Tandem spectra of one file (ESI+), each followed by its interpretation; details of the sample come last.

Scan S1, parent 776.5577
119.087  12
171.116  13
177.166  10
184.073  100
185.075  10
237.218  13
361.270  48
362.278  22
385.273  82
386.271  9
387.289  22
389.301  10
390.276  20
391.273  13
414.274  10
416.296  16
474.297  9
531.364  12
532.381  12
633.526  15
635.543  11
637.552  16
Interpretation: Ion formula probably C45H79NO7P+. Eluted at 7.7 min.
Annotated peaks: 637.552 C43H73O3+ | 633.526 C43H69O3+ | 474.297 C24H45NO6P+ | 416.296 C29H38NO+ | 387.289 C25H39O3+ | 385.273 C25H37O3+ | 184.073 C5H15NO4P+ | 171.116 C13H15+

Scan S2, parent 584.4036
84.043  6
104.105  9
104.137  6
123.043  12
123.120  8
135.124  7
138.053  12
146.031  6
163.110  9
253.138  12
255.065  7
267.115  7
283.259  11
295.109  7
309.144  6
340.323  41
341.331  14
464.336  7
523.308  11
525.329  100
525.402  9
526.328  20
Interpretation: Tentatively the lipid LPC O-22:2 (C30H60NO6P, [M+Na]+). This scan alone may not settle the call. Eluted at 8.0 min.
Annotated peaks: 525.402 C29H59NaO4P+ (CHNO2 lost) | 525.329 C27H51NaO6P+ (C3H9N lost) | 138.053 C5H9NNaO2+ | 123.043 C7H7O2+ | 84.043 C4H6NO+

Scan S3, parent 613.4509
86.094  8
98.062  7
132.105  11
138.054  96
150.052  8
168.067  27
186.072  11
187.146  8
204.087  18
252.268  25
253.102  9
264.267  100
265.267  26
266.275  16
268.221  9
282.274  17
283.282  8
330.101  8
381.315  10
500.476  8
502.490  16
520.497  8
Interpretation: Not annotated. Eluted at 7.5 min.

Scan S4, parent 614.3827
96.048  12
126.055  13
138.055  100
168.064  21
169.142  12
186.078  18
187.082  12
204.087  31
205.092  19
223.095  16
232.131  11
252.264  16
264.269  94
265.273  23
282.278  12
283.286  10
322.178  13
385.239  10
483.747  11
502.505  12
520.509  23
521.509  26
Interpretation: By mass alone: 138.055 C7H8NO2+, 126.055 C6H8NO2+. Eluted at 7.5 min.

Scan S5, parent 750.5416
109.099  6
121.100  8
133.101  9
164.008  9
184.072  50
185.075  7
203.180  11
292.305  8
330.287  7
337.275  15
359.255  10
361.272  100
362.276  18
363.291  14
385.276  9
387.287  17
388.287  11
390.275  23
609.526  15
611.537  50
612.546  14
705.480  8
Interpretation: Ion formula C43H77NO7P+; adduct and structure open. This scan alone may not settle the call. Eluted at 8.0 min.
Annotated peaks: 705.480 C41H70O7P+ (C2H7N lost) | 611.537 C41H71O3+ | 390.275 C20H41NO4P+ | 387.287 C25H39O3+ | 363.291 C26H37N+• | 361.272 C23H37O3+ | 359.255 C23H35O3+ | 337.275 C24H35N+• | 203.180 C15H23+ | 184.072 C5H15NO4P+ | 133.101 C10H13+ | 121.100 C9H13+

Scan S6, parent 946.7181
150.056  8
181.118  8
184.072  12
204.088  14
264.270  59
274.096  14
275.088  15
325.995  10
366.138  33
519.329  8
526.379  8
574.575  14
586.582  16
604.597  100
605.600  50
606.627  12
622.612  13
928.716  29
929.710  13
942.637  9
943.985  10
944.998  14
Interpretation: Ion formula probably C52H100NO13+. Eluted at 8.2 min.

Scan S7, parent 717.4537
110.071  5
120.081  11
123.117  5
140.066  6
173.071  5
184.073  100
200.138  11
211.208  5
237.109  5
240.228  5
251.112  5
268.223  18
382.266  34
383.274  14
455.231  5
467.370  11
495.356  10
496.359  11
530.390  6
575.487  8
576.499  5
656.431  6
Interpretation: By mass alone: 123.117 C9H15+, 120.081 C8H10N+, 110.071 C5H8N3+. Eluted at 7.3 min.

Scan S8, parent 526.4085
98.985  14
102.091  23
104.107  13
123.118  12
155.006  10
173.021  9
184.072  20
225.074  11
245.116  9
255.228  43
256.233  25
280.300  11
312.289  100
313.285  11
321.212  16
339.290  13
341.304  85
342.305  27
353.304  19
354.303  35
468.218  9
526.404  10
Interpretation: By mass alone: 104.107 C5H14NO+. Eluted at 7.8 min.

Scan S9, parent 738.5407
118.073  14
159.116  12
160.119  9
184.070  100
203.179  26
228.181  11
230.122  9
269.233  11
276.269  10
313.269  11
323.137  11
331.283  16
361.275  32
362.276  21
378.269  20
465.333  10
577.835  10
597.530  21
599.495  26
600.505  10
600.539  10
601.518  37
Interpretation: Ion formula probably C42H77NO7P+. Eluted at 7.8 min.

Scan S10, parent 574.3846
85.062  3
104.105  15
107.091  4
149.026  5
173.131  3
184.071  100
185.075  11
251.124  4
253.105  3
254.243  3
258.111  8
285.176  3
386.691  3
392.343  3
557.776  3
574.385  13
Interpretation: Ion formula C30H57NO7P+; adduct and structure open. This scan alone may not settle the call. Eluted at 7.3 min.

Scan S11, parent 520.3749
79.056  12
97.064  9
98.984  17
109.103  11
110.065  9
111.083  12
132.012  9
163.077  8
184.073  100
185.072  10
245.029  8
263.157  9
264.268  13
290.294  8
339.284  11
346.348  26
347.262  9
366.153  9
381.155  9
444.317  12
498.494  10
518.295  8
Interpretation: Ion formula probably C27H55NO6P+. Eluted at 7.9 min.
Annotated peaks: 346.348 C24H44N+ | 264.268 C18H34N+ | 184.073 C5H15NO4P+ | 98.984 H4O4P+ | 97.064 C6H9O+

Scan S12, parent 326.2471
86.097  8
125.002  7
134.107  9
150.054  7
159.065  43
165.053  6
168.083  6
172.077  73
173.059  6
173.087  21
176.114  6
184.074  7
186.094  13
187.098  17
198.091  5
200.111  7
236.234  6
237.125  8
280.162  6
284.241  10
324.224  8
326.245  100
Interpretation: Likely formula C22H31NO ([M+H]+, ion C22H32NO+). Eluted at 7.3 min.

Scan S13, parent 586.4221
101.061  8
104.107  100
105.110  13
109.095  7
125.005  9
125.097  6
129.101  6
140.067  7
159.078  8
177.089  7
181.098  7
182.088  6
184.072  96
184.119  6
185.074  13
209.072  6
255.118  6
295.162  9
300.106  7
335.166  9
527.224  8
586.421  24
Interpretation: Ion formula probably C32H61NO6P+. Likely class: Glycerophospholipids. Eluted at 7.7 min.
Annotated peaks: 586.421 precursor | 184.072 C5H15NO4P+ | 181.098 C7H18O3P+ | 125.097 C8H13O+ | 104.107 C5H14NO+

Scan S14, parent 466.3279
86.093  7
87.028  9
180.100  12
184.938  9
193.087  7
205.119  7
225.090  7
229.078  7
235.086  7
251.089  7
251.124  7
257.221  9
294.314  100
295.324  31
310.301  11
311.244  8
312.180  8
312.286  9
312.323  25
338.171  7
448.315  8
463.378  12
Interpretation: Likely the lipid LPE O-18:1 (C23H48NO6P, [M+H]+). Eluted at 7.9 min.
Annotated peaks: 448.315 C23H47NO5P+ (H2O lost) | 338.171 C14H29NO6P+ | 294.314 C20H40N+

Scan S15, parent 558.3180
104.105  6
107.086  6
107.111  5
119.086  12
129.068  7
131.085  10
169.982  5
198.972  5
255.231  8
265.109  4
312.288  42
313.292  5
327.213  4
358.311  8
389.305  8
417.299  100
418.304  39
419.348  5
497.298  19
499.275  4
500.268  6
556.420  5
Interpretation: Ion formula probably C28H49NO8P+. Eluted at 7.2 min.
Annotated peaks: 417.299 C26H41O4+ | 389.305 C25H41O3+ | 358.311 C24H40NO+ | 312.288 C19H38NO2+ | 255.231 C16H31O2+ | 131.085 C10H11+ | 107.086 C8H11+

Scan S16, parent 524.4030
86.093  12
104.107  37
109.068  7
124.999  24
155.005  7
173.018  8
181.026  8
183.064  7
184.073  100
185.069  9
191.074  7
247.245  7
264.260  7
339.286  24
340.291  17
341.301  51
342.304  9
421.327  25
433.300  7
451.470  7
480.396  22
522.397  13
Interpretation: Ion formula C27H59NO6P+; adduct and structure open. This scan alone may not settle the call. Eluted at 8.0 min.

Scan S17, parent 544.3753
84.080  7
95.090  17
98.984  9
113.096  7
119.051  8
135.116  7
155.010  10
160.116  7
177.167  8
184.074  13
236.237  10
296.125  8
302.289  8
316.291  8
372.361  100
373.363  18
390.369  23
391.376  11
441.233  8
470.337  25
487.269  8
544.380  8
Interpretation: Ion formula probably C29H55NO6P+. Eluted at 8.1 min.
Annotated peaks: 544.380 precursor | 470.337 C26H49NO4P+ (C3H6O2 lost) | 372.361 C26H46N+ | 296.125 C11H23NO6P+ | 236.237 C16H30N+ | 184.074 C5H15NO4P+ | 155.010 C3H8O5P+ | 135.116 C10H15+ | 113.096 C7H13O+ | 98.984 H4O4P+ | 84.080 C5H10N+

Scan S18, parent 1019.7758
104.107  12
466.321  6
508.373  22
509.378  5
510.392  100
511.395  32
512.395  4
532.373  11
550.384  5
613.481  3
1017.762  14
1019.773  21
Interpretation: Ion formula probably C52H113N2O12P2+. Another ion of the same compound would help confirm this. Eluted at 7.6 min.
Annotated peaks: 1019.773 precursor | 508.373 C26H55NO6P+ | 104.107 C5H14NO+

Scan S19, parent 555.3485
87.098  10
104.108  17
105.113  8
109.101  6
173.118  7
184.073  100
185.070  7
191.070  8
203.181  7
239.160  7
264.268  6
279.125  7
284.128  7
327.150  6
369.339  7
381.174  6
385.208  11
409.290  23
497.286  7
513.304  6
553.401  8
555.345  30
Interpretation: Mass differences fit C6H10O4 to 409.290. By mass alone: 109.101 C8H13+, 104.108 C5H14NO+. Commonly read as 104.108 (choline), though other structures fit. Eluted at 8.2 min.

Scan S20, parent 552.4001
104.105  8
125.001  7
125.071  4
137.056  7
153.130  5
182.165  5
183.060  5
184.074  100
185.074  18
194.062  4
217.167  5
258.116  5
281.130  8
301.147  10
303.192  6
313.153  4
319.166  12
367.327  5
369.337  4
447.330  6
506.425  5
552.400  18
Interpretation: Tentatively the lipid PC O-20:0 (C28H58NO7P, [M+H]+). Eluted at 8.2 min.
Annotated peaks: 552.400 precursor | 369.337 C23H45O3+ | 184.074 C5H15NO4P+

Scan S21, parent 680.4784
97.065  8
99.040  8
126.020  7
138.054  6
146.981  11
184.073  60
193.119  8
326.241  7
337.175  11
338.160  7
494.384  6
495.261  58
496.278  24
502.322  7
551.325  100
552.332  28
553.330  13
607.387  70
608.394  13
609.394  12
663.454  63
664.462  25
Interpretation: Ion formula probably C42H67NO4P+. Eluted at 8.1 min.
Annotated peaks: 664.462 C42H65O4P+• | 663.454 C42H64O4P+ (NH3 lost) | 607.387 C38H56O4P+ (C4H11N lost) | 552.332 C34H49O4P+• | 551.325 C34H48O4P+ | 184.073 C5H15NO4P+ | 97.065 C6H9O+

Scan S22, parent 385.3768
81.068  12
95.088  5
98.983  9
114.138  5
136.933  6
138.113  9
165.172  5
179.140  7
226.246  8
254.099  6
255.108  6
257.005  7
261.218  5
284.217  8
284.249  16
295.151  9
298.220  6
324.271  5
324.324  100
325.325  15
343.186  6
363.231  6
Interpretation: Ion formula probably C23H49N2O2+. This scan alone may not settle the call. Eluted at 7.9 min.
Annotated peaks: 324.324 C21H42NO+ (C2H7NO lost)

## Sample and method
Sample origin: Homo sapiens
Acquired on: maXis
Study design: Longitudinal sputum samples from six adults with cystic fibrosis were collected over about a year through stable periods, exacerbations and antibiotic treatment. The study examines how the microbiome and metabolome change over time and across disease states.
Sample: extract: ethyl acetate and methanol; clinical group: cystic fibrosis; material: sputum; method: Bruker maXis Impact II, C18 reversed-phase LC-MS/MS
Study: Longitudinal CF Sputum Samples
Tags: Cystic Fibrosis
